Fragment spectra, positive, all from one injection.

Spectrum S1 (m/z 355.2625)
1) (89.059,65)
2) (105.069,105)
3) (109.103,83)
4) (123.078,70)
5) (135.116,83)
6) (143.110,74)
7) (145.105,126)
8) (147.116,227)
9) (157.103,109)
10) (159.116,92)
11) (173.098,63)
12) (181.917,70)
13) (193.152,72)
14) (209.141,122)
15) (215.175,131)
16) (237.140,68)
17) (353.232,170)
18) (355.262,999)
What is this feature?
Best ion formula, uncertain: C24H35O2+. Retention 250 s.

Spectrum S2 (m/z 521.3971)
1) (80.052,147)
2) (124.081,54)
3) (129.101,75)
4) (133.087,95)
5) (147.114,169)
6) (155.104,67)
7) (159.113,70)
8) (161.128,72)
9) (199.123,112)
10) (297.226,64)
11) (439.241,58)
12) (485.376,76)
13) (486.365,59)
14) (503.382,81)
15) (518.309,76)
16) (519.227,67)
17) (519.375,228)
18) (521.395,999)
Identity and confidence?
Best ion formula, uncertain: C30H53N2O5+. This scan alone may not settle the call. Retention 264 s.

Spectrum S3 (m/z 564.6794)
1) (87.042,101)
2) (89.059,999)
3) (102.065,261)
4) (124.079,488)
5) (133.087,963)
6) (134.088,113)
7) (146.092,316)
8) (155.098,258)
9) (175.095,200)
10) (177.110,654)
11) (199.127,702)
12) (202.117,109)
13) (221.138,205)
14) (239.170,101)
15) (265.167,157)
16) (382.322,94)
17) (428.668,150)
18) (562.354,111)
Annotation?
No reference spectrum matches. No confident formula. By mass alone: 146.092 C5H12N3O2+, 89.059 C4H9O2+. Retention 240 s.

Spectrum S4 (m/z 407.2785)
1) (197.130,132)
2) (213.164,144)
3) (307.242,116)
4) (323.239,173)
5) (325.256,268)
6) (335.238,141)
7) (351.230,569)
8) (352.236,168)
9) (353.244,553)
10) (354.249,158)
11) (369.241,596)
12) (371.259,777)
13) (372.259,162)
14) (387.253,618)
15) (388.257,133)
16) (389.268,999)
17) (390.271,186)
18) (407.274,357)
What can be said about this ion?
Likely 3-alpha-7-beta-12-keto, CC(CCC(=O)O)C1CCC2C3C(O)CC4CC(O)CCC4(C)C3CC(=O)C12C or a close isomer (C24H38O5, [M+H]+). Retention 252 s.

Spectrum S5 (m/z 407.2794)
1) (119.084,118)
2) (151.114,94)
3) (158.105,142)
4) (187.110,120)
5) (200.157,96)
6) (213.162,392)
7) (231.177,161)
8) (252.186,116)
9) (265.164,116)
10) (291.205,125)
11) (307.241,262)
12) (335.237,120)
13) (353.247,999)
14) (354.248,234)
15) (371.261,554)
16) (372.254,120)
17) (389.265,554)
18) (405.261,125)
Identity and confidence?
C24H39O5+; most likely C24H38O5 as [M+H]+. No structure assigned. Retention 240 s.

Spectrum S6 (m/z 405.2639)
1) (157.098,85)
2) (195.116,65) <C15H15+>
3) (209.136,56)
4) (211.150,44)
5) (243.137,61) <C16H19O2+>
6) (305.227,121) <C23H29+>
7) (323.238,285)
8) (325.254,87)
9) (351.230,460) <C24H31O2+ loss of 3 H2O>
10) (352.236,104)
11) (353.249,85)
12) (369.242,551) <C24H33O3+ loss of 2 H2O>
13) (370.243,138)
14) (371.254,92)
15) (387.253,999) <C24H35O4+ loss of H2O>
16) (388.255,119)
17) (389.264,99)
18) (405.265,193) <C24H37O5+ precursor>
Annotation?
Ion formula C24H37O5+; adduct and structure open. This scan alone may not settle the call. Estimated probability 0.97. Retention 254 s.

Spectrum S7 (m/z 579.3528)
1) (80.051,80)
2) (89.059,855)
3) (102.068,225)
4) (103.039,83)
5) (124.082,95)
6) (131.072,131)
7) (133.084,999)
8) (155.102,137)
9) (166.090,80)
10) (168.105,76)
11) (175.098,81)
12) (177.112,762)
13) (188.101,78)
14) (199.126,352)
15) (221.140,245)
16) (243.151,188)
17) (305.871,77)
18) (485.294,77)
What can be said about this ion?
Best ion formula, uncertain: C32H51O9+. This scan alone may not settle the call. Retention 241 s.

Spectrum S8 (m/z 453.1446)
1) (136.080,59)
2) (165.072,84)
3) (167.077,56)
4) (178.069,56)
5) (184.061,62) <C9H6N5+>
6) (194.070,191)
7) (196.074,285)
8) (203.088,52)
9) (206.059,207) <C14H8NO+>
10) (207.071,56)
11) (223.086,972) <C14H11N2O+>
12) (224.086,149)
13) (231.137,55)
14) (251.092,999) <C14H11N4O+>
15) (252.092,56)
16) (286.171,52)
17) (451.272,81)
18) (453.149,142)
What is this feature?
Tentatively CCCCc1nc(Cl)c(C(=O)O)n1Cc1ccc(-c2ccc(O)cc2-c2nn[nH]n2)cc1 or a related isomer (C22H21ClN6O3, [M+H]+). Estimated probability 0.52. Retention 259 s.
Structure candidates for C22H21ClN6O3 [M+H]+, most likely first: CCCCc1nc(Cl)c(C(=O)O)n1Cc1ccc(-c2ccccc2-c2nn[nH]n2)c(O)c1 (in silico): 0.09; CCCCc1nc(Cl)c(C(=O)O)n1Cc1ccc(-c2ccc(O)cc2-c2nn[nH]n2)cc1: 0.08; CCCCc1nc(Cl)c(C(=O)O)n1Cc1ccc(-c2cc(O)ccc2-c2nn[nH]n2)cc1 (in silico): 0.04; not listed: 0.79

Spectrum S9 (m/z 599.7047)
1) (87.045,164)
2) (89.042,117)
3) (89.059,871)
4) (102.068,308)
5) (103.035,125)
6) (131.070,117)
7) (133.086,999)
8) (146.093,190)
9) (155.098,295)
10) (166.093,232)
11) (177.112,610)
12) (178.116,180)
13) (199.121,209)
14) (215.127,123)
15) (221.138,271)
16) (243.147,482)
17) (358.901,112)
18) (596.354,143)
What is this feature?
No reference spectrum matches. No confident formula. By mass alone: 133.086 C6H13O3+, 131.070 C6H11O3+, 89.059 C4H9O2+. Retention 242 s.

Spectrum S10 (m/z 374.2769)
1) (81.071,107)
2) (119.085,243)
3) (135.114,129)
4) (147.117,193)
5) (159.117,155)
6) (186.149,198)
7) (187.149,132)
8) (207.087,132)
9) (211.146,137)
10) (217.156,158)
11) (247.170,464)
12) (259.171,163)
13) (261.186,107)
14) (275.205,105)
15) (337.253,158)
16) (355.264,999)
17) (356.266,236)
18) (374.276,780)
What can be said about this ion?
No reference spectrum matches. No confident formula. By mass alone: 159.117 C12H15+, 147.117 C11H15+, 119.085 C9H11+. Retention 263 s.

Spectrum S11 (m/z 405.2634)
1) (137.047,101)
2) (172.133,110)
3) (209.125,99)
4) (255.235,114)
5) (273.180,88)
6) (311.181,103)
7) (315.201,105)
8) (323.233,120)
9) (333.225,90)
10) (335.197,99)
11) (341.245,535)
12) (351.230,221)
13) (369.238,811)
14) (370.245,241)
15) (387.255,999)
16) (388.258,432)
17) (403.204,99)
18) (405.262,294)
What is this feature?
Ion formula C24H37O5+; adduct and structure open. This scan alone may not settle the call. Retention 247 s.

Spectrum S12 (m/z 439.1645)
1) (177.112,76)
2) (178.064,58) <C13H8N+>
3) (180.080,172) <C13H10N+>
4) (192.079,126)
5) (205.077,94) <C13H14Cl+>
6) (206.080,75) <C6H13ClN5O+>
7) (207.091,999) <C14H11N2+>
8) (208.095,151)
9) (235.096,115) <C8H16ClN4O2+>
10) (339.159,61) <C22H19N4+>
11) (346.090,61)
12) (375.138,129)
13) (393.143,71)
14) (403.142,267) <C22H20ClN6+ loss of 2 H2O>
15) (405.141,116)
16) (421.154,186) <C22H22ClN6O+ loss of H2O>
17) (422.160,61)
18) (439.161,108) <C22H24ClN6O2+ precursor>
Annotation?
C22H24ClN6O2+; most likely C22H23ClN6O2 as [M+H]+. No structure assigned. Class: Azoles. Estimated probability 0.91. Retention 241 s.
Structure candidates for C22H23ClN6O2 [M+H]+, most likely first: CC(O)CCc1nc(Cl)c(CO)n1Cc1ccc(-c2ccccc2-c2nn[nH]n2)cc1: 0.19; CCCC(O)c1nc(Cl)c(CO)n1Cc1ccc(-c2ccccc2-c2nn[nH]n2)cc1: 0.15; not listed: 0.66

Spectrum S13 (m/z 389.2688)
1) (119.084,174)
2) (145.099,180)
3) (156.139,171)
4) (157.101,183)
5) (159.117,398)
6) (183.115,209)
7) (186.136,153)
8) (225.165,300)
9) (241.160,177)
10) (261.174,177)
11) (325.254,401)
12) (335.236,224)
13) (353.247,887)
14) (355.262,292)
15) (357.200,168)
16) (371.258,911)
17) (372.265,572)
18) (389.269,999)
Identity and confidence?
Ion formula C24H37O4+; adduct and structure open. Retention 252 s.

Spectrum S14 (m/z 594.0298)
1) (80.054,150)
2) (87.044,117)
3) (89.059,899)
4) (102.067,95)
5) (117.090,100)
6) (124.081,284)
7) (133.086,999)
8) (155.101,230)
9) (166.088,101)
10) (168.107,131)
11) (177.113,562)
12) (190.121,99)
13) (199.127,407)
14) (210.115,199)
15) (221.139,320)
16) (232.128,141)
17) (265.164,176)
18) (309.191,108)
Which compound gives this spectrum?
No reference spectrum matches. No confident formula. By mass alone: 133.086 C6H13O3+, 89.059 C4H9O2+, 87.044 C4H7O2+. Retention 242 s.

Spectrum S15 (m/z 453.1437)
1) (90.983,57)
2) (141.063,51)
3) (165.063,48)
4) (180.074,46)
5) (181.073,50) <C6H14ClN2O2+>
6) (187.116,54)
7) (194.072,324) <C11H13ClN+>
8) (195.093,55) <C12H16Cl+>
9) (196.099,43)
10) (206.075,68)
11) (221.070,45) <C14H9N2O+>
12) (222.080,166)
13) (223.086,696) <C14H11N2O+>
14) (224.087,173)
15) (251.093,999)
16) (252.096,213)
17) (451.279,46)
18) (453.141,101) <C22H22ClN6O3+ precursor>
What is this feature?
Best ion formula, uncertain: C22H22ClN6O3+. Estimated probability 0.58. Retention 260 s.
Structure candidates for C22H21ClN6O3 [M+H]+, most likely first: CC(=O)CCc1nc(Cl)c(CO)n1Cc1ccc(-c2ccccc2-c2nn[nH]n2)c(O)c1 (in silico): 0.08; CCCCc1nc(Cl)c(C(=O)O)n1Cc1ccc(-c2ccc(O)cc2-c2nn[nH]n2)cc1: 0.07; CCCC(O)c1nc(Cl)c(C=O)n1Cc1ccc(-c2ccccc2-c2nn[nH]n2)cc1O (in silico): 0.03; not listed: 0.82

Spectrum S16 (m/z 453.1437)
1) (89.059,118)
2) (110.068,68)
3) (119.083,56)
4) (167.070,69) <C9H11O3+>
5) (194.069,162) <C6H13ClN3O2+>
6) (195.093,101) <C12H16Cl+>
7) (196.075,170) <C13H10NO+>
8) (206.060,51) <C14H8NO+>
9) (208.061,59) <C11H6N5+>
10) (222.079,90) <C11H13ClN3+>
11) (223.085,613)
12) (224.081,71) <C13H10N3O+>
13) (251.089,999)
14) (252.095,122)
15) (294.261,62)
16) (361.951,62)
17) (438.215,63)
18) (451.276,57)
What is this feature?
Best ion formula, uncertain: C22H22ClN6O3+. Estimated probability 0.59. Retention 261 s.
Structure candidates for C22H21ClN6O3 [M+H]+, most likely first: CC(=O)CCc1nc(Cl)c(CO)n1Cc1ccc(-c2ccccc2-c2nn[nH]n2)c(O)c1 (in silico): 0.08; CCCCc1nc(Cl)c(C(=O)O)n1Cc1ccc(-c2ccc(O)cc2-c2nn[nH]n2)cc1: 0.06; CCCC(O)c1nc(Cl)c(C=O)n1Cc1ccc(-c2ccccc2-c2nn[nH]n2)cc1O (in silico): 0.03; not listed: 0.83

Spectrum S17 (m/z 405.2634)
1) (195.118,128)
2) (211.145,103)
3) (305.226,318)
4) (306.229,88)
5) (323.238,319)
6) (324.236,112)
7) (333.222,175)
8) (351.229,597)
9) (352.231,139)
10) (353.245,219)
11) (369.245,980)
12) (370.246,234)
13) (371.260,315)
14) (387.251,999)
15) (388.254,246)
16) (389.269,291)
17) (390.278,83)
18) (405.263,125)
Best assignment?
Ion formula C24H37O5+; adduct and structure open. This scan alone may not settle the call. Retention 253 s.

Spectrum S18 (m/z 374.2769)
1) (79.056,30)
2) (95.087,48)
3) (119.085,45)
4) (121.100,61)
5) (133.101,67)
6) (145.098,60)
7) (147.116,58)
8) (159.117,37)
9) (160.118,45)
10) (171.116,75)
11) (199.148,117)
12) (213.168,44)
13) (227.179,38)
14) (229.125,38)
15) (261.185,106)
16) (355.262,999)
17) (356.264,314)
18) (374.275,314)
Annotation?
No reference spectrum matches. No confident formula. By mass alone: 171.116 C13H15+, 147.116 C11H15+, 133.101 C10H13+, 121.100 C9H13+. Retention 249 s.

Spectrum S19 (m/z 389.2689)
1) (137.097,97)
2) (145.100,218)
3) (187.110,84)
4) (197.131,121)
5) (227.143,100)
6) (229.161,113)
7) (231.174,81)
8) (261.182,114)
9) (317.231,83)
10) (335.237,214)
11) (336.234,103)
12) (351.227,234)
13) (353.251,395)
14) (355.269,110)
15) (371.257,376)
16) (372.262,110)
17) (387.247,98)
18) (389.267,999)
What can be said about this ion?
C24H37O4+; most likely C24H36O4 as [M+H]+. No structure assigned. Retention 253 s.

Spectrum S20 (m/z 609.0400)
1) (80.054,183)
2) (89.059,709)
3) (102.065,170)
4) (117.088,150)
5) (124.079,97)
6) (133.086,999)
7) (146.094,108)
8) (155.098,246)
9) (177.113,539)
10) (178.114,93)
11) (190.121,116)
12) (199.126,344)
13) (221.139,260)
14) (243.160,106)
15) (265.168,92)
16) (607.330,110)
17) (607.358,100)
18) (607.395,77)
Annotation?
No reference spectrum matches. No confident formula. By mass alone: 133.086 C6H13O3+, 89.059 C4H9O2+. Retention 242 s.

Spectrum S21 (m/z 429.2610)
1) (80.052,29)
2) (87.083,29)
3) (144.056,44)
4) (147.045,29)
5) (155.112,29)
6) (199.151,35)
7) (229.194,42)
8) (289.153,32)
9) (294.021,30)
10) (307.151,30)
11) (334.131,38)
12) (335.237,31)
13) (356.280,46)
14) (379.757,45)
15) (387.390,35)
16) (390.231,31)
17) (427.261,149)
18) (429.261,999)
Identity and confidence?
Best ion formula, uncertain: C24H38NaO5+. This scan alone may not settle the call. Retention 252 s.

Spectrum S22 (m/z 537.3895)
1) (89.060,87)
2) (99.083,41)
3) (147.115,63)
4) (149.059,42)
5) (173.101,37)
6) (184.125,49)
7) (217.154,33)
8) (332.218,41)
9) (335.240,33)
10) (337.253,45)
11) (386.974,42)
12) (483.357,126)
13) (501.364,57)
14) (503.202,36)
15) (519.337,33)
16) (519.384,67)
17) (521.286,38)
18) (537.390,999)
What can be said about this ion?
Best ion formula, uncertain: C30H53N2O6+. Retention 243 s.

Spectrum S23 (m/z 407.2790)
1) (145.100,81)
2) (147.117,179) <C11H15+>
3) (199.150,100)
4) (213.164,232) <C16H21+>
5) (231.174,109) <C16H23O+>
6) (243.133,97)
7) (271.165,99)
8) (325.253,345) <C23H33O+ loss of CH6O4>
9) (335.233,102)
10) (336.236,95)
11) (353.247,581) <C24H33O2+ loss of 3 H2O>
12) (369.239,109)
13) (371.257,949) <C24H35O3+ loss of 2 H2O>
14) (372.260,273)
15) (387.256,148)
16) (389.268,999) <C24H37O4+ loss of H2O>
17) (390.273,291)
18) (407.280,452) <C24H39O5+ precursor>
Which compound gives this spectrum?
Tentatively 3-alpha-7-beta-12-keto, CC(CCC(=O)O)C1CCC2C3C(O)CC4CC(O)CCC4(C)C3CC(=O)C12C (C24H38O5, [M+H]+). Class: Steroids and steroid derivatives. Estimated probability 0.55. Retention 250 s.
Structure candidates for C24H38O5 [M+H]+, most likely first: 3-alpha-7-beta-12-keto, CC(CCC(=O)O)C1CCC2C3C(O)CC4CC(O)CCC4(C)C3CC(=O)C12C: 0.55; 3alpha,12beta-Dihydroxy-11-oxo-5beta-cholan-24-oic Acid, CC(CCC(=O)O)C1CCC2C3CCC4CC(O)CCC4(C)C3C(=O)C(O)C12C: 0.05; CC(CCC(=O)O)C1CC(=O)C2C3CCC4CC(O)CCC4(C)C3CC(O)C12C: 0.04; not listed: 0.36

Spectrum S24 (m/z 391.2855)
1) (93.069,202) <C7H9+>
2) (107.088,112)
3) (119.081,126)
4) (133.102,106)
5) (175.112,109)
6) (179.112,117)
7) (197.138,104)
8) (197.902,96)
9) (215.181,136)
10) (235.169,96) <C15H23O2+>
11) (299.198,145)
12) (307.203,104) <C22H27O+ loss of C2H12O3>
13) (335.098,96)
14) (337.249,128)
15) (353.233,101)
16) (355.261,999) <C24H35O2+ loss of 2 H2O>
17) (356.266,412)
18) (373.274,734) <C24H37O3+ loss of H2O>
Which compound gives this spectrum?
Best ion formula, uncertain: C24H39O4+. Class: Steroids and steroid derivatives. Estimated probability 0.90. Retention 263 s.
Structure candidates, most likely first: Muricholic acid, CC(CCC(=O)O)C1CCC2C3C(O)C(O)C4CC(O)CCC4(C)C3CCC12C as [M+H-H2O]+: 0.07; 3beta-Hydroxy-11-oxo-5beta-cholan-24-oic Acid, CC(CCC(=O)O)C1CCC2C3CCC4CC(O)CCC4(C)C3C(=O)CC12C as [M+H]+: 0.04; not listed: 0.89

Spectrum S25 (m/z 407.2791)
1) (145.102,144)
2) (171.118,80)
3) (199.147,135) <C15H19+>
4) (213.167,97)
5) (231.172,68)
6) (243.135,73)
7) (245.154,133) <C16H21O2+>
8) (307.240,66) <C23H31+>
9) (325.253,298) <C23H33O+ loss of CH6O4>
10) (335.235,98) <C24H31O+ loss of H8O4>
11) (343.267,70)
12) (353.246,566) <C24H33O2+ loss of 3 H2O>
13) (354.251,125)
14) (371.257,646) <C24H35O3+ loss of 2 H2O>
15) (372.260,241)
16) (389.270,999)
17) (390.271,154)
18) (407.281,341) <C24H39O5+ precursor>
Annotation?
C24H39O5+; most likely C24H38O5 as [M+H]+. No structure assigned. This scan alone may not settle the call. Estimated probability 0.80. Retention 251 s.
Structure candidates for C24H38O5 [M+H]+, most likely first: 3-Dehydrocholic acid, CC(CCC(=O)O)C1CCC2C3C(O)CC4CC(=O)CCC4(C)C3CC(O)C12C: 0.13; 6alpha,7alpha-Dihydroxy-3-oxo-5beta-cholan-24-oic Acid, CC(CCC(=O)O)C1CCC2C3C(O)C(O)C4CC(=O)CCC4(C)C3CCC12C: 0.07; 3alpha,12beta-Dihydroxy-11-oxo-5beta-cholan-24-oic Acid, CC(CCC(=O)O)C1CCC2C3CCC4CC(O)CCC4(C)C3C(=O)C(O)C12C: 0.05; 6beta,12alpha-Dihydroxy-3-oxo-5beta-cholan-24-oic Acid, CC(CCC(=O)O)C1CCC2C3CC(O)C4CC(=O)CCC4(C)C3CC(O)C12C: 0.04; CC(CCC(=O)O)C1CCC2C3C(O)CC4CC(O)CCC4(C)C3C(=O)CC12C: 0.04; not listed: 0.67

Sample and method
Species: Homo sapiens
Acquired on: maXis
Study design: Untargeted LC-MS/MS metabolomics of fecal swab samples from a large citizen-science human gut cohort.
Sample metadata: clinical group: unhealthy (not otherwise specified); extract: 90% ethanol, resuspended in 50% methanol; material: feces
Title: AmericanGut3K dataset
MassIVE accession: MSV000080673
